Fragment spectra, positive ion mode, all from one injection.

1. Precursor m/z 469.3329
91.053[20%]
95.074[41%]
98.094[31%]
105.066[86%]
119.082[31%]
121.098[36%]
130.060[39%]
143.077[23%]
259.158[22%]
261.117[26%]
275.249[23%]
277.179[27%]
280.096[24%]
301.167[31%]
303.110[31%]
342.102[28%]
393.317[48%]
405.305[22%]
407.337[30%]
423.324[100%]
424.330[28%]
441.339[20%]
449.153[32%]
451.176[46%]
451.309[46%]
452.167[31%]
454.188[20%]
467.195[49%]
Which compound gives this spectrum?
Best ion formula, uncertain: C30H45O4+. This spectrum alone may not be enough to confirm it. Some main peaks are unassigned, so the spectrum may be mixed. Elutes at 12.0 min.

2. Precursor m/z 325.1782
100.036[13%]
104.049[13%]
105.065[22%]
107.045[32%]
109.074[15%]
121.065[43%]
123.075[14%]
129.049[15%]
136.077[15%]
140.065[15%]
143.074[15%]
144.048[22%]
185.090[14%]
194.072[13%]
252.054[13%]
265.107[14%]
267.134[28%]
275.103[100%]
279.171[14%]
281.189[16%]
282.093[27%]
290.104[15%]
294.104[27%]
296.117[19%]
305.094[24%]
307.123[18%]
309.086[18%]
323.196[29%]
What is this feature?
Losses from the precursor: CO2 to 281.189, CH2O2 to 279.171. Elutes at 11.5 min.

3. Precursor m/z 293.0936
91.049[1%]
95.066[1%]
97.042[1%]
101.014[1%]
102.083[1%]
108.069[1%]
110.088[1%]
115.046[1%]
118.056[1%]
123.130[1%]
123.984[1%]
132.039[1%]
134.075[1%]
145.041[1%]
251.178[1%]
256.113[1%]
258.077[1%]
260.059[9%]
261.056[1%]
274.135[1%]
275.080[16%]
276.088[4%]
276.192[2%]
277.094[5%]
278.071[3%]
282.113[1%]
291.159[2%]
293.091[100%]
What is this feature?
Ranked ion formulas (unconfirmed): C17H13N2O3+, score 0.45. Losses from the precursor: H2O to 275.080. Elutes at 11.2 min.

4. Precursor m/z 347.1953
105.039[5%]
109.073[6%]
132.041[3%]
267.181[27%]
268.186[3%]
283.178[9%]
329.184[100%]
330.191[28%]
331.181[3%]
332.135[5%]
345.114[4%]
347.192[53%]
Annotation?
Ranked ion formulas (unconfirmed): C19H27N2O4+, score 0.70; C17H28N2NaO4+, score 0.10. If right, neutral C19H26N2O4, [M+H]+. Assuming C19H27N2O4+: main product ions: 329.184 C19H25N2O3+, 283.178 C18H23N2O+. Losses from the precursor: H2O to 329.184. Elutes at 10.1 min.

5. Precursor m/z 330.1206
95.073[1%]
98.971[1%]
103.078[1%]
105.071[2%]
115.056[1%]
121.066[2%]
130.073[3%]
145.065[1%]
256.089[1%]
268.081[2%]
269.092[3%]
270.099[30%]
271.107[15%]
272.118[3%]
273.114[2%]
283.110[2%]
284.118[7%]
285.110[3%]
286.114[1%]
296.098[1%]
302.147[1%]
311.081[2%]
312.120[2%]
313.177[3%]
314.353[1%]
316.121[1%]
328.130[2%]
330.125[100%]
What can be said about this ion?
Ranked ion formulas (unconfirmed): C14H21ClN3O4+, score 0.09. Losses from the precursor: C2H4O2 to 270.099. Elutes at 11.4 min.

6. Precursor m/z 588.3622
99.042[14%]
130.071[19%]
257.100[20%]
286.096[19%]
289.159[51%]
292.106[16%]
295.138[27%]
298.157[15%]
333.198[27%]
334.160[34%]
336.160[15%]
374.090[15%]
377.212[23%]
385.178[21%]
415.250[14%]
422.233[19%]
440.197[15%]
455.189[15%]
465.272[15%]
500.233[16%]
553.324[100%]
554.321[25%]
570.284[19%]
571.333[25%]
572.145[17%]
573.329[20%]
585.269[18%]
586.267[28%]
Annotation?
Losses from the precursor: NH3 to 571.333, H2O + NH3 to 553.324. Elutes at 11.7 min.

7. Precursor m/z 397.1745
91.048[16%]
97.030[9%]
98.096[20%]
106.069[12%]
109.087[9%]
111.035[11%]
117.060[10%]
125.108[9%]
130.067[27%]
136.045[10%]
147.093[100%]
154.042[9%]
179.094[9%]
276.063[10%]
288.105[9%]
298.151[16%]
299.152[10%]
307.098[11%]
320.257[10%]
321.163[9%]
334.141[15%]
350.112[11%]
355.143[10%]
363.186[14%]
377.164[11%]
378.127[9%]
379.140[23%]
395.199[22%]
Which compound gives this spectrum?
Losses from the precursor: HF to 377.164, H2S to 363.186. Small ions: 125.108 C7H13N2+, 98.096 C6H12N+, 97.030 C5H5O2+. Elutes at 11.8 min.

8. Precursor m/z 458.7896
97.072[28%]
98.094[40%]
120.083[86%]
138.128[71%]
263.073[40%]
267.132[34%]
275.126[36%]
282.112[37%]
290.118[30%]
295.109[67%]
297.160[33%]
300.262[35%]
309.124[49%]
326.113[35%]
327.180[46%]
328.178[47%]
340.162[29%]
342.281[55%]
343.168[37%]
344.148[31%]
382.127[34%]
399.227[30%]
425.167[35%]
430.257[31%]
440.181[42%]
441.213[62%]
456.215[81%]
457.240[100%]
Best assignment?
Small ions: 138.128 C9H16N+, 98.094 C6H12N+. Elutes at 10.1 min.

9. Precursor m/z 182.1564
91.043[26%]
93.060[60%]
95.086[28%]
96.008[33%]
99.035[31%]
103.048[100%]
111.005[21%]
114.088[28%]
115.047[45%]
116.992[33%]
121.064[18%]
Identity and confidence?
No annotation. Elutes at 11.0 min.

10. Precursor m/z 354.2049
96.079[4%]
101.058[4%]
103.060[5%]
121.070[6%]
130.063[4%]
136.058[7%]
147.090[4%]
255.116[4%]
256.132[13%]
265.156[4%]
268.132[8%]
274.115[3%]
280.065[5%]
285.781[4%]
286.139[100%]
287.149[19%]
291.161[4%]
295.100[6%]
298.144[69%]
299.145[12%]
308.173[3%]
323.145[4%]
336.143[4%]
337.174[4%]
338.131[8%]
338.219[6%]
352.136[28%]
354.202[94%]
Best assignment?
Ranked ion formulas (unconfirmed): C22H28NO3+, score 0.53. If right, neutral C22H27NO3, [M+H]+. Assuming C22H28NO3+: fragment formulas: 298.144 C18H20NO3+, 286.139 C17H20NO3+, 268.132 C17H18NO2+, 256.132 C16H18NO2+, 255.116 C20H15+, 130.063 C9H8N+, 101.058 C5H9O2+, 96.079 C6H10N+. Losses from the precursor: C5H8 to 286.139. Elutes at 11.8 min.

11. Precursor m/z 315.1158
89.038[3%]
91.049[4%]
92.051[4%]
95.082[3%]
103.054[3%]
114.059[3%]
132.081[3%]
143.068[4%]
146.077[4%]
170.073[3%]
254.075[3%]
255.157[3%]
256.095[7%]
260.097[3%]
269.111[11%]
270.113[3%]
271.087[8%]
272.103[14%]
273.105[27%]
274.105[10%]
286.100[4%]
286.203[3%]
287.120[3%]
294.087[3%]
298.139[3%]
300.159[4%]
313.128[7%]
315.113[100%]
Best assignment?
Losses from the precursor: CO to 287.120, C2H2O to 273.105, CH2O2 to 269.111. Elutes at 11.8 min.

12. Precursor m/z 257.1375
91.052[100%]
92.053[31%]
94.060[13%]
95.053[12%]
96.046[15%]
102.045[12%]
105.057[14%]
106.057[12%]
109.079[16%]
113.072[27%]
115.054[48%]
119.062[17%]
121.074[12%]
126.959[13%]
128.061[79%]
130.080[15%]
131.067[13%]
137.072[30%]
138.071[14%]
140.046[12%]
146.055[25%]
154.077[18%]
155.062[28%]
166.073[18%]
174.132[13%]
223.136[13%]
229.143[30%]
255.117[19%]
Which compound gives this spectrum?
Losses from the precursor: CO to 229.143, C3H9NO2 to 166.073. Small ions: 113.072 C5H9N2O+. Elutes at 10.7 min.

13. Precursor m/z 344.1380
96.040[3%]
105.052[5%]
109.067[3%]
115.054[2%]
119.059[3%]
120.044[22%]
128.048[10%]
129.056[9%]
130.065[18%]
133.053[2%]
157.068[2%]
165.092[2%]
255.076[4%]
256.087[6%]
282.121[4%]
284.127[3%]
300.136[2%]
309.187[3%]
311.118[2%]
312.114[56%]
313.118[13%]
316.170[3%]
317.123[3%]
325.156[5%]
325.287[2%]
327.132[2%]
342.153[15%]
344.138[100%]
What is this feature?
Ranked ion formulas (unconfirmed): C21H18N3O2+, score 0.11. Elutes at 10.7 min.

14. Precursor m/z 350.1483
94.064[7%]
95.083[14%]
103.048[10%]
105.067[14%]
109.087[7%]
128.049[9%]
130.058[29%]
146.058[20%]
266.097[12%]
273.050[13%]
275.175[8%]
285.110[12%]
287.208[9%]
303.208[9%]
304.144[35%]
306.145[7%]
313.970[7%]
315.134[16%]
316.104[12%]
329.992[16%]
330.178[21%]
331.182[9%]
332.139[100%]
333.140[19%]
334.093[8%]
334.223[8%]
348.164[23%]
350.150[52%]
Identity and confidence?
Ranked ion formulas (unconfirmed): C20H20N3O3+, score 0.53. If right, neutral C20H19N3O3, [M+H]+. Assuming C20H20N3O3+: peaks explained: 332.139 C20H18N3O2+, 316.104 C19H14N3O2+, 304.144 C19H18N3O+, 146.058 C9H8NO+, 128.049 C9H6N+, 105.067 C3H9N2O2+, 103.048 C3H7N2O2+, 94.064 C6H8N+. Losses from the precursor: H2O to 332.139. Elutes at 10.2 min.

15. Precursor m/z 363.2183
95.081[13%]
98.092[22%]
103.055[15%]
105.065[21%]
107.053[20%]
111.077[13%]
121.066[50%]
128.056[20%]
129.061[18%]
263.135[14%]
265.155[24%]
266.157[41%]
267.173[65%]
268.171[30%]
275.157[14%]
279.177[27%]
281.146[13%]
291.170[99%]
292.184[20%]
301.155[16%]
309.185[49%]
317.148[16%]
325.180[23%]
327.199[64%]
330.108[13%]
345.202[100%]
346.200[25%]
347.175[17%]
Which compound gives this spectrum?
Tentatively Hydrocortisone, CC12CCC(=O)C=C1CCC1C2C(O)CC2(C)C1CCC2(O)C(=O)CO or a related isomer (C21H30O5, [M+H]+). Elutes at 10.9 min.

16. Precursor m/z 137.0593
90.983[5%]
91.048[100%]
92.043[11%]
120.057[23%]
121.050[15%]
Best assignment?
Best ion formula, uncertain: C8H9O2+. Some main peaks are unassigned, so the spectrum may be mixed. Elutes at 10.5 min.

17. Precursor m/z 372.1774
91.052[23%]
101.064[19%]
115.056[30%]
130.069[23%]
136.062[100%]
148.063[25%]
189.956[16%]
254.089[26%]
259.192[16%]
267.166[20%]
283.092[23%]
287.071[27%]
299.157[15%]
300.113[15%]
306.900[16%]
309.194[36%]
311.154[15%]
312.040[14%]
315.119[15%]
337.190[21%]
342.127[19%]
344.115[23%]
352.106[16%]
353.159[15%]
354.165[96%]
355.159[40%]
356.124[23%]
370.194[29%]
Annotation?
Losses from the precursor: H2O to 354.165. Elutes at 11.6 min.

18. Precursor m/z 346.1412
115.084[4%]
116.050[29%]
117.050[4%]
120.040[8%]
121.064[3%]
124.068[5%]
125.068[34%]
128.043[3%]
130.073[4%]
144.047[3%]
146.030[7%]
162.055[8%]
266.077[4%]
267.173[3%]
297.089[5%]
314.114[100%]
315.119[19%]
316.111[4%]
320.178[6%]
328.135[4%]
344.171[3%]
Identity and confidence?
Ranked ion formulas (unconfirmed): C17H20N3O5+, score 0.23. Losses from the precursor: CH4O to 314.114. Elutes at 11.1 min.

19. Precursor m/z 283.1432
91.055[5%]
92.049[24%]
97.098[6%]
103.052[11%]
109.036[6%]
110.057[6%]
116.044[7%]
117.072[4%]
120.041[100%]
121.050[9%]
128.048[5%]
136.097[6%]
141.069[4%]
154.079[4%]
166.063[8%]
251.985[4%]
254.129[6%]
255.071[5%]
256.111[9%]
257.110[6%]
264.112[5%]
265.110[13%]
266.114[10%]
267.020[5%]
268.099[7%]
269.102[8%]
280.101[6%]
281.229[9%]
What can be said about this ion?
Ranked ion formulas (unconfirmed): C12H19N4O4+, score 0.10. Elutes at 11.3 min.

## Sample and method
Source: Bacteria (unidentified marine isolate)
Acquired on: micrOTOF-Q II
Preparation in this study: Cultures in A1 liquid medium extracted with ethyl acetate; reverse phase C18 LC-MS on micrOTOF-Q II, electrospray positive mode.
Extract: ethyl acetate
Insecticidal activity class: C
Medium: A1 liquid medium
Material: bacterial culture extract
Method: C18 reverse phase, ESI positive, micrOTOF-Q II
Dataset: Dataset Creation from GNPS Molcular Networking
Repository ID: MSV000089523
